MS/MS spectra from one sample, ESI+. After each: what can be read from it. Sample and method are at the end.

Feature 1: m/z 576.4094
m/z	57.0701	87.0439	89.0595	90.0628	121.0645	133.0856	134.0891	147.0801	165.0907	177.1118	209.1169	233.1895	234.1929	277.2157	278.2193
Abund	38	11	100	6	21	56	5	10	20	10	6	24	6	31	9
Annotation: [M+NH4]+ of C30H54O9; a weak lead is Anapoe-X-114, CC(C)(C)CC(C)(C)c1ccc(OCCOCCOCCOCCOCCOCCOCCOCCO)cc1 or something close to it. RT = 9.4 min.
Peaks:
m/z 277.2157 C18H29O2+
m/z 233.1895 C16H25O+
m/z 209.1169 C12H17O3+
m/z 177.1118 C8H17O4+
m/z 165.0907 C10H13O2+
m/z 147.0801 C10H11O+
m/z 133.0856 C6H13O3+
m/z 121.0645 C8H9O+
m/z 89.0595 C4H9O2+
m/z 87.0439 C4H7O2+
m/z 57.0701 C4H9+
Chance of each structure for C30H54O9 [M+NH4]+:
Anapoe-X-114, CC(C)(C)CC(C)(C)c1ccc(OCCOCCOCCOCCOCCOCCOCCOCCO)cc1, p=38%
CCCCCCCCc1ccc(OCCOCCOCCOCCOCCOCCOCCOCCO)cc1, p=11%
none of these, p=51%

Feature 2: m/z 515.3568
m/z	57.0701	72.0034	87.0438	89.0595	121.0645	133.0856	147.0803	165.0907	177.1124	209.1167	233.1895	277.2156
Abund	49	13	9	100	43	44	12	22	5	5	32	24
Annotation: [M+H]+ of C28H50O8, probably CC(C)(C)CC(C)(C)c1ccc(OCCOCCOCCOCCOCCOCCOCCO)cc1. Likely class: Benzene and substituted derivatives. RT = 9.4 min.
Peaks:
m/z 277.2156 C18H29O2+ from *CCOCCOc1ccc(C(C)(C)CC(C)(C)C)cc1
m/z 233.1895 C16H25O+ from *CCOc1ccc(C(C)(C)CC(C)(C)C)cc1
m/z 209.1167 C12H17O3+
m/z 165.0907 C10H13O2+
m/z 147.0803 C10H11O+
m/z 121.0645 C8H9O+
m/z 87.0438 C4H7O2+
m/z 57.0701 C4H9+ from *C(C)(C)C
Chance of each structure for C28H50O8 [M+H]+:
CC(C)(C)CC(C)(C)c1ccc(OCCOCCOCCOCCOCCOCCOCCO)cc1, p=72%
none of these, p=28%

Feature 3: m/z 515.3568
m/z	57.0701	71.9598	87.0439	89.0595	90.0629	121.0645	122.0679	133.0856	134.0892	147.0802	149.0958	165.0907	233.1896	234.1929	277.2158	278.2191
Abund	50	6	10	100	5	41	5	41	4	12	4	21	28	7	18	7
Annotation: [M+H]+ of C28H50O8, probably CC(C)(C)CC(C)(C)c1ccc(OCCOCCOCCOCCOCCOCCOCCO)cc1. Likely class: Benzene and substituted derivatives. RT = 9.4 min.
Peaks:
m/z 277.2158 C18H29O2+ from *CCOCCOc1ccc(C(C)(C)CC(C)(C)C)cc1
m/z 233.1896 C16H25O+ from *CCOc1ccc(C(C)(C)CC(C)(C)C)cc1
m/z 165.0907 C10H13O2+
m/z 149.0958 C10H13O+
m/z 147.0802 C10H11O+
m/z 121.0645 C8H9O+
m/z 87.0439 C4H7O2+
m/z 57.0701 C4H9+ from *C(C)(C)C
Chance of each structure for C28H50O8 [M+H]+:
CC(C)(C)CC(C)(C)c1ccc(OCCOCCOCCOCCOCCOCCOCCO)cc1, p=72%
none of these, p=28%

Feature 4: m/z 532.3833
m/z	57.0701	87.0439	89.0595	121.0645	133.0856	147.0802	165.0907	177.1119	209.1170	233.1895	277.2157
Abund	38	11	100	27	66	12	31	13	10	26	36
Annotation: [M+NH4]+ of C28H50O8, probably CC(C)(C)CC(C)(C)c1ccc(OCCOCCOCCOCCOCCOCCOCCO)cc1. Likely class: Benzene and substituted derivatives. RT = 9.4 min.
Peaks:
m/z 277.2157 C18H29O2+ from *CCOCCOc1ccc(C(C)(C)CC(C)(C)C)cc1
m/z 233.1895 C16H25O+ from *CCOc1ccc(C(C)(C)CC(C)(C)C)cc1
m/z 209.1170 C12H17O3+
m/z 165.0907 C10H13O2+
m/z 147.0802 C10H11O+
m/z 121.0645 C8H9O+
m/z 87.0439 C4H7O2+
m/z 57.0701 C4H9+ from *C(C)(C)C
Chance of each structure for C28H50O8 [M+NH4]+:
CC(C)(C)CC(C)(C)c1ccc(OCCOCCOCCOCCOCCOCCOCCO)cc1, p=78%
none of these, p=22%

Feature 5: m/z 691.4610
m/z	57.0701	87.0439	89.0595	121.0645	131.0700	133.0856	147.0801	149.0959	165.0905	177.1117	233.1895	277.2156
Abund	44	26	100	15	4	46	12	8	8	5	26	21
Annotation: [M+H]+ of C36H66O12; best candidate, uncertain: Octoxynol-11, CC(C)(C)CC(C)(C)c1ccc(OCCOCCOCCOCCOCCOCCOCCOCCOCCOCCOCCO)cc1. Likely class: Benzene and substituted derivatives. RT = 9.4 min.
Peaks:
m/z 277.2156 C18H29O2+
m/z 233.1895 C16H25O+
m/z 177.1117 C8H17O4+
m/z 165.0905 C10H13O2+
m/z 149.0959 C10H13O+
m/z 147.0801 C10H11O+
m/z 133.0856 C6H13O3+
m/z 131.0700 C6H11O3+
m/z 121.0645 C8H9O+
m/z 89.0595 C4H9O2+
m/z 87.0439 C4H7O2+
m/z 57.0701 C4H9+
Chance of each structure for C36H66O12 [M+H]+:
Octoxynol-11, CC(C)(C)CC(C)(C)c1ccc(OCCOCCOCCOCCOCCOCCOCCOCCOCCOCCOCCO)cc1, p=53%
CCCCCCCCc1ccc(OCCOCCOCCOCCOCCOCCOCCOCCOCCOCCOCCO)cc1, p=5%
none of these, p=42%

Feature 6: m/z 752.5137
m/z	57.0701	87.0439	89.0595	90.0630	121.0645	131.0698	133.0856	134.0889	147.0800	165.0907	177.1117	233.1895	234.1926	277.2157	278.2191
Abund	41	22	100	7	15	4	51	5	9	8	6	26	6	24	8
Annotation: [M+NH4]+ of C38H70O13, probably CC(C)(C)CC(C)(C)c1ccc(OCCOCCOCCOCCOCCOCCOCCOCCOCCOCCOCCOCCO)cc1. Likely class: Benzene and substituted derivatives. RT = 9.4 min.
Peaks:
m/z 277.2157 C18H29O2+ from *CCOCCOc1ccc(C(C)(C)CC(C)(C)C)cc1
m/z 233.1895 C16H25O+ from *CCOc1ccc(C(C)(C)CC(C)(C)C)cc1
m/z 177.1117 C8H17O4+ from *CCOCCOCCOCCO
m/z 165.0907 C10H13O2+
m/z 147.0800 C10H11O+
m/z 133.0856 C6H13O3+ from *CCOCCOCCO
m/z 131.0698 C6H11O3+
m/z 121.0645 C8H9O+
m/z 89.0595 C4H9O2+ from *CCOCCO
m/z 87.0439 C4H7O2+
m/z 57.0701 C4H9+ from *C(C)(C)C
Chance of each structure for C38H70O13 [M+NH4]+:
CC(C)(C)CC(C)(C)c1ccc(OCCOCCOCCOCCOCCOCCOCCOCCOCCOCCOCCOCCO)cc1, p=75%
CCCCCCCCc1ccc(OCCOCCOCCOCCOCCOCCOCCOCCOCCOCCOCCOCCO)cc1, p=4%
none of these, p=21%

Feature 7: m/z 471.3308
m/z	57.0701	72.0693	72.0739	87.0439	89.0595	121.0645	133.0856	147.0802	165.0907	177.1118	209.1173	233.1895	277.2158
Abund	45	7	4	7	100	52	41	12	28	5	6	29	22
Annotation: [M+H]+ of C26H46O7; best candidate, uncertain: CC(C)(C)CC(C)(C)c1ccc(OCCOCCOCCOCCOCCOCCO)cc1. Likely class: Benzene and substituted derivatives. RT = 9.4 min.
Peaks:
m/z 277.2158 C18H29O2+
m/z 233.1895 C16H25O+
m/z 209.1173 C12H17O3+
m/z 165.0907 C10H13O2+
m/z 147.0802 C10H11O+
m/z 121.0645 C8H9O+
m/z 87.0439 C4H7O2+
m/z 57.0701 C4H9+
Chance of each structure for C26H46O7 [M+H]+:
CC(C)(C)CC(C)(C)c1ccc(OCCOCCOCCOCCOCCOCCO)cc1, p=56%
none of these, p=44%

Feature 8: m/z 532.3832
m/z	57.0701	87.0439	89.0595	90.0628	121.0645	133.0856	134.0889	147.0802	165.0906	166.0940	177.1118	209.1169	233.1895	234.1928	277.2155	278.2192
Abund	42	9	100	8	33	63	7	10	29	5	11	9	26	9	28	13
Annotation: [M+NH4]+ of C28H50O8, probably CC(C)(C)CC(C)(C)c1ccc(OCCOCCOCCOCCOCCOCCOCCO)cc1. Likely class: Benzene and substituted derivatives. RT = 9.4 min.
Peaks:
m/z 277.2155 C18H29O2+ from *CCOCCOc1ccc(C(C)(C)CC(C)(C)C)cc1
m/z 233.1895 C16H25O+ from *CCOc1ccc(C(C)(C)CC(C)(C)C)cc1
m/z 209.1169 C12H17O3+
m/z 165.0906 C10H13O2+
m/z 147.0802 C10H11O+
m/z 121.0645 C8H9O+
m/z 87.0439 C4H7O2+
m/z 57.0701 C4H9+ from *C(C)(C)C
Chance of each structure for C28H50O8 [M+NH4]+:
CC(C)(C)CC(C)(C)c1ccc(OCCOCCOCCOCCOCCOCCOCCO)cc1, p=78%
none of these, p=22%

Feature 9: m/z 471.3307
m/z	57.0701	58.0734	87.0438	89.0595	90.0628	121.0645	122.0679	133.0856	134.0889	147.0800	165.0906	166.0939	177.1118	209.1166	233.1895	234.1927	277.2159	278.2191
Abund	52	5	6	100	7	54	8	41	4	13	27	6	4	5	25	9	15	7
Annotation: [M+H]+ of C26H46O7; best candidate, uncertain: CC(C)(C)CC(C)(C)c1ccc(OCCOCCOCCOCCOCCOCCO)cc1. RT = 9.4 min.
Peaks:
m/z 277.2159 C18H29O2+
m/z 233.1895 C16H25O+
m/z 209.1166 C12H17O3+
m/z 165.0906 C10H13O2+
m/z 147.0800 C10H11O+
m/z 121.0645 C8H9O+
m/z 87.0438 C4H7O2+
m/z 57.0701 C4H9+
Chance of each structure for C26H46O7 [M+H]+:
CC(C)(C)CC(C)(C)c1ccc(OCCOCCOCCOCCOCCOCCO)cc1, p=55%
none of these, p=45%

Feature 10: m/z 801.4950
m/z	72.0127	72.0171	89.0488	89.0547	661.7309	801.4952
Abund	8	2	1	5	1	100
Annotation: Composition C40H74NaO14+; not identified further. This ion alone may not settle the call. RT = 9.4 min

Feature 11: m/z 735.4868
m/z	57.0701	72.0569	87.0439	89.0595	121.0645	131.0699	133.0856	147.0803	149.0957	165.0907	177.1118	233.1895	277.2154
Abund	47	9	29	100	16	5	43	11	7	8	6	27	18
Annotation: [M+H]+ of C38H70O13; best candidate, uncertain: CC(C)(C)CC(C)(C)c1ccc(OCCOCCOCCOCCOCCOCCOCCOCCOCCOCCOCCOCCO)cc1. Likely class: Benzene and substituted derivatives. RT = 9.4 min.
Peaks:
m/z 277.2154 C18H29O2+
m/z 233.1895 C16H25O+
m/z 177.1118 C8H17O4+
m/z 165.0907 C10H13O2+
m/z 149.0957 C10H13O+
m/z 147.0803 C10H11O+
m/z 133.0856 C6H13O3+
m/z 131.0699 C6H11O3+
m/z 121.0645 C8H9O+
m/z 89.0595 C4H9O2+
m/z 87.0439 C4H7O2+
m/z 57.0701 C4H9+
Chance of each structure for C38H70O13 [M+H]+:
CC(C)(C)CC(C)(C)c1ccc(OCCOCCOCCOCCOCCOCCOCCOCCOCCOCCOCCOCCO)cc1, p=53%
CCCCCCCCc1ccc(OCCOCCOCCOCCOCCOCCOCCOCCOCCOCCOCCOCCO)cc1, p=6%
none of these, p=41%

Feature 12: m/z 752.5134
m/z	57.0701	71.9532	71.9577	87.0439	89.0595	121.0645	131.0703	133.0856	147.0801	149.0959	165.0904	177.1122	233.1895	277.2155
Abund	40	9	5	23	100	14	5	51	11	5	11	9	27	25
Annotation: [M+NH4]+ of C38H70O13, probably CC(C)(C)CC(C)(C)c1ccc(OCCOCCOCCOCCOCCOCCOCCOCCOCCOCCOCCOCCO)cc1. Likely class: Benzene and substituted derivatives. RT = 9.4 min.
Peaks:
m/z 277.2155 C18H29O2+ from *CCOCCOc1ccc(C(C)(C)CC(C)(C)C)cc1
m/z 233.1895 C16H25O+ from *CCOc1ccc(C(C)(C)CC(C)(C)C)cc1
m/z 177.1122 C8H17O4+ from *CCOCCOCCOCCO
m/z 165.0904 C10H13O2+
m/z 149.0959 C10H13O+
m/z 147.0801 C10H11O+
m/z 133.0856 C6H13O3+ from *CCOCCOCCO
m/z 131.0703 C6H11O3+
m/z 121.0645 C8H9O+
m/z 89.0595 C4H9O2+ from *CCOCCO
m/z 87.0439 C4H7O2+
m/z 57.0701 C4H9+ from *C(C)(C)C
Chance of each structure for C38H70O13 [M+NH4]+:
CC(C)(C)CC(C)(C)c1ccc(OCCOCCOCCOCCOCCOCCOCCOCCOCCOCCOCCOCCO)cc1, p=75%
CCCCCCCCc1ccc(OCCOCCOCCOCCOCCOCCOCCOCCOCCOCCOCCOCCO)cc1, p=4%
none of these, p=21%

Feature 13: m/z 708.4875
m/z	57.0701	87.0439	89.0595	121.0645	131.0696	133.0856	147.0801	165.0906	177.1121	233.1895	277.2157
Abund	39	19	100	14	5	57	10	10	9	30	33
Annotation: [M+NH4]+ of C36H66O12, probably Octoxynol-11, CC(C)(C)CC(C)(C)c1ccc(OCCOCCOCCOCCOCCOCCOCCOCCOCCOCCOCCO)cc1. RT = 9.4 min.
Peaks:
m/z 277.2157 C18H29O2+ from *CCOCCOc1ccc(C(C)(C)CC(C)(C)C)cc1
m/z 233.1895 C16H25O+ from *CCOc1ccc(C(C)(C)CC(C)(C)C)cc1
m/z 177.1121 C8H17O4+ from *CCOCCOCCOCCO
m/z 165.0906 C10H13O2+
m/z 147.0801 C10H11O+
m/z 133.0856 C6H13O3+ from *CCOCCOCCO
m/z 131.0696 C6H11O3+
m/z 121.0645 C8H9O+
m/z 89.0595 C4H9O2+ from *CCOCCO
m/z 87.0439 C4H7O2+
m/z 57.0701 C4H9+ from *C(C)(C)C
Chance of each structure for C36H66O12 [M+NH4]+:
Octoxynol-11, CC(C)(C)CC(C)(C)c1ccc(OCCOCCOCCOCCOCCOCCOCCOCCOCCOCCOCCO)cc1, p=76%
CCCCCCCCc1ccc(OCCOCCOCCOCCOCCOCCOCCOCCOCCOCCOCCO)cc1, p=3%
none of these, p=21%

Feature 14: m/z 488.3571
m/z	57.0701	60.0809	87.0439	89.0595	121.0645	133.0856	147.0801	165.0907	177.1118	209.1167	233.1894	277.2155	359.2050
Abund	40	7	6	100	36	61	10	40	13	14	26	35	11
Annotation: [M+NH4]+ of C26H46O7; a weak lead is CC(C)(C)CC(C)(C)c1ccc(OCCOCCOCCOCCOCCOCCO)cc1 or something close to it. Likely class: Benzene and substituted derivatives. RT = 9.4 min.
Peaks:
m/z 359.2050 C18H31O7+
m/z 233.1894 C16H25O+
m/z 209.1167 C12H17O3+
m/z 165.0907 C10H13O2+
m/z 147.0801 C10H11O+
m/z 121.0645 C8H9O+
m/z 87.0439 C4H7O2+
m/z 57.0701 C4H9+
Chance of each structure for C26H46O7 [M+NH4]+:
CC(C)(C)CC(C)(C)c1ccc(OCCOCCOCCOCCOCCOCCO)cc1, p=45%
none of these, p=55%

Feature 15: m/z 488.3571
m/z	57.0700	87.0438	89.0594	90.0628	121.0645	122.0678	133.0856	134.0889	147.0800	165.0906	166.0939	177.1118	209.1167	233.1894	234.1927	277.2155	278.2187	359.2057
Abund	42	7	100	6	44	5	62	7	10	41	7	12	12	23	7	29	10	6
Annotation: [M+NH4]+ of C26H46O7; a weak lead is CC(C)(C)CC(C)(C)c1ccc(OCCOCCOCCOCCOCCOCCO)cc1 or something close to it. Likely class: Benzene and substituted derivatives. RT = 9.4 min.
Peaks:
m/z 359.2057 C18H31O7+
m/z 233.1894 C16H25O+
m/z 209.1167 C12H17O3+
m/z 165.0906 C10H13O2+
m/z 147.0800 C10H11O+
m/z 121.0645 C8H9O+
m/z 87.0438 C4H7O2+
m/z 57.0700 C4H9+
Chance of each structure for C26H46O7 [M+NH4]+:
CC(C)(C)CC(C)(C)c1ccc(OCCOCCOCCOCCOCCOCCO)cc1, p=46%
none of these, p=54%

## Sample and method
Species: Staphylococcus aureus
Mass spectrometer: Q Exactive Plus
This injection: strain: SA113; extract: trypsin digest in MeOH/H2O 1:1; material: purified lipoprotein Lpl1 tryptic digest
Title: Staphylococcus aureus lipopeptides
